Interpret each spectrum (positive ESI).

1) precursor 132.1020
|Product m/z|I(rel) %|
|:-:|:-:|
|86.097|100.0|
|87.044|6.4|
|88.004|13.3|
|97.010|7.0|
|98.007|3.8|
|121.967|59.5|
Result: Tentatively Leucine, CC(C)CC(N)C(=O)O or a related isomer (C6H13NO2, [M+H]+). Likely class: Carboxylic acids and derivatives. It comes off at 14.9 min.
Peak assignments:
  87.044 C4H7O2+ (C2H7N lost)
  86.097 C5H12N+ (CH2O2 lost)
Chance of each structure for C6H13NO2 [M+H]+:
  Leucine, CC(C)CC(N)C(=O)O 0.68
  Isoleucine, CCC(C)C(N)C(=O)O 0.06
  none of these 0.26

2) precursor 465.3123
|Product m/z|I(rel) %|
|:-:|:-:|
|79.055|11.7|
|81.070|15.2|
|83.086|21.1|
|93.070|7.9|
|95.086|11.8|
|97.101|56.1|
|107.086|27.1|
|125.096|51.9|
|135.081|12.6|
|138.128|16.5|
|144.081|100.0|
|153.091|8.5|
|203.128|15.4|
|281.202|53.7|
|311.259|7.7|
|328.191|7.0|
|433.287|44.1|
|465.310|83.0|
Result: Best ion formula, uncertain: C29H41N2O3+. It comes off at 13.9 min.
Peak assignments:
  465.310 C29H41N2O3+ precursor
  433.287 C28H37N2O2+ (CH4O lost)
  328.191 C20H26NO3+
  311.259 C19H35O3+
  281.202 C19H25N2+
  153.091 C9H13O2+
  144.081 C10H10N+
  138.128 C9H16N+
  135.081 C9H11O+
  125.096 C8H13O+
  107.086 C8H11+
  97.101 C7H13+
  95.086 C7H11+
  93.070 C7H9+
  83.086 C6H11+
  81.070 C6H9+
  79.055 C6H7+

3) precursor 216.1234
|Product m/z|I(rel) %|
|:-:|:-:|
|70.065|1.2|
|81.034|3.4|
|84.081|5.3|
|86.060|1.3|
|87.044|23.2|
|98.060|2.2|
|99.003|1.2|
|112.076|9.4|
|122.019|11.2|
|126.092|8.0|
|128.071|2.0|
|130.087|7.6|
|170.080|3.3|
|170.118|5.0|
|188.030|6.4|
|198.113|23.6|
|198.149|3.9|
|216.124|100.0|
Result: Ion C10H18NO4+, likely [M+H]+ of C10H17NO4; structure open. It comes off at 15.9 min.
Peak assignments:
  216.124 C10H18NO4+ precursor
  198.113 C10H16NO3+ (H2O lost)
  170.118 C9H16NO2+ (CH2O2 lost)
  130.087 C6H12NO2+ (C4H6O2 lost)
  128.071 C6H10NO2+ (C4H8O2 lost)
  126.092 C7H12NO+ (C3H6O3 lost)
  112.076 C6H10NO+
  98.060 C5H8NO+
  87.044 C4H7O2+
  86.060 C4H8NO+
  84.081 C5H10N+
  81.034 C5H5O+
  70.065 C4H8N+

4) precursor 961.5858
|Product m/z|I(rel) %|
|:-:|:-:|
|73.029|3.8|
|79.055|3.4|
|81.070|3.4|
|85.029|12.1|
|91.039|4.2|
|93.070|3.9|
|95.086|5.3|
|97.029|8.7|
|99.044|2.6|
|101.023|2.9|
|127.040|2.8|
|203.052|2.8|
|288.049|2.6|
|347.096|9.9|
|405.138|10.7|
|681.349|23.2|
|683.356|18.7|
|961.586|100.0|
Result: Low-mass fragments fit 127.040 C6H7O3+, 101.023 C4H5O3+, 97.029 C5H5O2+, 95.086 C7H11+, 93.070 C7H9+, 91.039 C3H7O3+, 85.029 C4H5O2+, 81.070 C6H9+, 79.055 C6H7+, 73.029 C3H5O2+. It comes off at 14.1 min.

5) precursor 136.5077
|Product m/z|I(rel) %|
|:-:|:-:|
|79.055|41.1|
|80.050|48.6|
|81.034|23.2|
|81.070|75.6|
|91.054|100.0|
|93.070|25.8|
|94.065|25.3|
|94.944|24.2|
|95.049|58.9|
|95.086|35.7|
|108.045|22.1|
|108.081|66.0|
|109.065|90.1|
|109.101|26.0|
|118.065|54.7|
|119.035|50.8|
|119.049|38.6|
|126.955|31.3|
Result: Unknown. It comes off at 15.8 min.

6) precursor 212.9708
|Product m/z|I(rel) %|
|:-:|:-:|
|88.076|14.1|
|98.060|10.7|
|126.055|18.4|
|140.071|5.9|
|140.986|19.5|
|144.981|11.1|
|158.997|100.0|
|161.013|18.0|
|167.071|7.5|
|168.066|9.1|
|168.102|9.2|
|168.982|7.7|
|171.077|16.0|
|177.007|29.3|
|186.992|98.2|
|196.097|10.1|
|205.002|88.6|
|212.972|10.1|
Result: Likely metal adduct ion. It comes off at 15.8 min.

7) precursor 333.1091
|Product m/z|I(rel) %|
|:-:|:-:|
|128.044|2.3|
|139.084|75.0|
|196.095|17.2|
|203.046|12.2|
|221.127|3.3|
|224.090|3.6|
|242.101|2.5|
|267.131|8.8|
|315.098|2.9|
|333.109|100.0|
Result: Ion C11H22N2NaO6S+, likely [M+Na]+ of C11H22N2O6S; structure open. It comes off at 15.6 min.
Peak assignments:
  333.109 C11H22N2NaO6S+ precursor
  267.131 C11H20N2NaO4+ (H2O2S lost)
  224.090 C9H15NNaO4+
  221.127 C10H18N2NaO2+
  203.046 C5H12N2NaO3S+
  196.095 C8H15NNaO3+
  139.084 C5H12N2NaO+
Chance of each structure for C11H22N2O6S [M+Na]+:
  CC(C)(CO)C(O)C(=O)NCCC(=O)NCCS(=O)O (in silico) 0.22
  none of these 0.78

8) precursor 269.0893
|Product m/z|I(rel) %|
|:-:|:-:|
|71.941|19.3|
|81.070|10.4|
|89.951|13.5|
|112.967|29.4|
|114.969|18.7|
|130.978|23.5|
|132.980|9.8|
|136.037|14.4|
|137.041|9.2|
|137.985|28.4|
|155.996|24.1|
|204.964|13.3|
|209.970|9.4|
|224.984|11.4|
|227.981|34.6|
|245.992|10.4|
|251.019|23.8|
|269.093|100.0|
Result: Low-mass fragments fit 81.070 C6H9+. It comes off at 15.5 min.

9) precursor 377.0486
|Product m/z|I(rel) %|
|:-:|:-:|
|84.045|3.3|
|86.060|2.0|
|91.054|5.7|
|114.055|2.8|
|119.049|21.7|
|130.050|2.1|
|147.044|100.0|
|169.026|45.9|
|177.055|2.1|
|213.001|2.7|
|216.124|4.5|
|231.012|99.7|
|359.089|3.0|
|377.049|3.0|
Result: Tentatively O=C(O)CC(O)(C(=O)O)C(OC(=O)C=Cc1ccc(O)cc1)C(=O)O (C15H14O10, [M+Na]+). It comes off at 15.6 min.
Peak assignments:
  377.049 C15H14NaO10+ precursor
  231.012 C6H8NaO8+
  169.026 C9H6NaO2+
  147.044 C9H7O2+
  119.049 C8H7O+
  91.054 C7H7+
Chance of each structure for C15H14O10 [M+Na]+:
  O=C(O)CC(O)(C(=O)O)C(OC(=O)C=Cc1ccc(O)cc1)C(=O)O 0.60
  none of these 0.40

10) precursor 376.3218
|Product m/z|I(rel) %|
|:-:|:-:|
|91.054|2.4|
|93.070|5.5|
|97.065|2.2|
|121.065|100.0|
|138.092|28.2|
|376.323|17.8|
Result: Likely N-[2-(4-hydroxyphenyl)ethyl]hexadecanamide, CCCCCCCCCCCCCCCC(=O)NCCc1ccc(O)cc1 or a close isomer (C24H41NO2, [M+H]+). Likely class: Phenols. It comes off at 14.2 min.
Peak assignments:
  376.323 C24H42NO2+ precursor
  138.092 C8H12NO+
  121.065 C8H9O+
  93.070 C7H9+
Chance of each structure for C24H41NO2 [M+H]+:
  N-[2-(4-hydroxyphenyl)ethyl]hexadecanamide, CCCCCCCCCCCCCCCC(=O)NCCc1ccc(O)cc1 0.49
  none of these 0.51

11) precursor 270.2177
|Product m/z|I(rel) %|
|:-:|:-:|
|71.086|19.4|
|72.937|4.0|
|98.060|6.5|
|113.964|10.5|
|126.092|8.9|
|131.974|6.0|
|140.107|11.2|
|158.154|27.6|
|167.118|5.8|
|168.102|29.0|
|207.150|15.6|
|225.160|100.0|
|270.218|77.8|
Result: Ion C14H28N3O2+, likely [M+H]+ of C14H27N3O2; structure open. It comes off at 14.0 min.
Peak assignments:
  270.218 C14H28N3O2+ precursor
  225.160 C12H21N2O2+ (C2H7N lost)
  207.150 C12H19N2O+ (C2H9NO lost)
  168.102 C9H14NO2+
  167.118 C9H15N2O+
  158.154 C9H20NO+
  140.107 C8H14NO+
  126.092 C7H12NO+
  98.060 C5H8NO+
  71.086 C5H11+

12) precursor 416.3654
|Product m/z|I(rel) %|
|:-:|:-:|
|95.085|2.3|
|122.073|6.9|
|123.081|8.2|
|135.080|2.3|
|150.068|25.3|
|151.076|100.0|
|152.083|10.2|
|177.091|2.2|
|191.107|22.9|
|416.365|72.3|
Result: Tentative formulas, best first: C24H51NO2P+ (score 0.44, explains 85%). Low-mass fragments fit 123.081 C8H11O+. It comes off at 15.5 min.

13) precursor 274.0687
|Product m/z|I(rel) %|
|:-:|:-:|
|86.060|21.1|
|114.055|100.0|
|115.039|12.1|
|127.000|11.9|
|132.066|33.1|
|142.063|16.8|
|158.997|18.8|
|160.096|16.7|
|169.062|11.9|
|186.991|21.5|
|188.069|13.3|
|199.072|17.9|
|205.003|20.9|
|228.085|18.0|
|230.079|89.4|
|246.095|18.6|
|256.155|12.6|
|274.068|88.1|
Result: Best ion formula, uncertain: C12H13NNaO5+. This ion alone may not settle the call. It comes off at 15.5 min.
Peak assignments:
  274.068 C12H13NNaO5+ precursor
  230.079 C11H13NNaO3+ (CO2 lost)
  188.069 C9H11NNaO2+ (C3H2O3 lost)
  142.063 C8H9NNa+
  132.066 C5H10NO3+
  127.000 C3H4NaO4+
  115.039 C5H7O3+
  114.055 C5H8NO2+
  86.060 C4H8NO+

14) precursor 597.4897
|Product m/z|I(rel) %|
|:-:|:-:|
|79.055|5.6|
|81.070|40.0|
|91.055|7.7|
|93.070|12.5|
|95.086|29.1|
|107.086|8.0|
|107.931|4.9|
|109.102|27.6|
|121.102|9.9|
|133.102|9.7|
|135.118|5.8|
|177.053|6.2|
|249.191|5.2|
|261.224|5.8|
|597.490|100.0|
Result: Best ion formula, uncertain: C39H65O4+. It comes off at 14.5 min.
Peak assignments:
  597.490 C39H65O4+ precursor
  135.118 C10H15+
  133.102 C10H13+
  121.102 C9H13+
  109.102 C8H13+
  107.086 C8H11+
  95.086 C7H11+
  93.070 C7H9+
  91.055 C7H7+
  81.070 C6H9+
  79.055 C6H7+

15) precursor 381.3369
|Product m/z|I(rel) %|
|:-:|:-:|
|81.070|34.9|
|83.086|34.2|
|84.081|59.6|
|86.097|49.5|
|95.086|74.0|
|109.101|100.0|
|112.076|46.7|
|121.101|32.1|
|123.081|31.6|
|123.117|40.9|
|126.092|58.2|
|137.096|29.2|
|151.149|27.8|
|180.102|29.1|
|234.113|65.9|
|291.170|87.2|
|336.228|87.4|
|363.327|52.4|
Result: Mass differences fit H2O to 363.327. Low-mass fragments fit 151.149 C11H19+, 137.096 C9H13O+, 126.092 C7H12NO+, 123.117 C9H15+, 123.081 C8H11O+, 121.101 C9H13+, 112.076 C6H10NO+, 109.101 C8H13+, 95.086 C7H11+, 86.097 C5H12N+, 84.081 C5H10N+, 83.086 C6H11+, 81.070 C6H9+. It comes off at 13.8 min.

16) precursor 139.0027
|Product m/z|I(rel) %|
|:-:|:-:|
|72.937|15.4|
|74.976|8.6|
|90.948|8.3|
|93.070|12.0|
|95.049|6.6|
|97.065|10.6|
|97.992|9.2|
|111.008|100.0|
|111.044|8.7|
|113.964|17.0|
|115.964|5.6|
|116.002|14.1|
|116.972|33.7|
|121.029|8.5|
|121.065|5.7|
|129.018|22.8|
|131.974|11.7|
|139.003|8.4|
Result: The ion is C6H3O4+. Much of the strong signal is not assigned to this ion. It comes off at 15.6 min.

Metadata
Sample origin: Solanum lycopersicum
Mass spectrometer: Q Exactive
Preparation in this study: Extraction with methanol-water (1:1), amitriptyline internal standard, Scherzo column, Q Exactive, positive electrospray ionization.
Sample metadata: method: Scherzo column, positive ESI, Q Exactive; extract: methanol-water (1:1); material: Endocarp
Title: Tomato Endophyte Positive Mode
MassIVE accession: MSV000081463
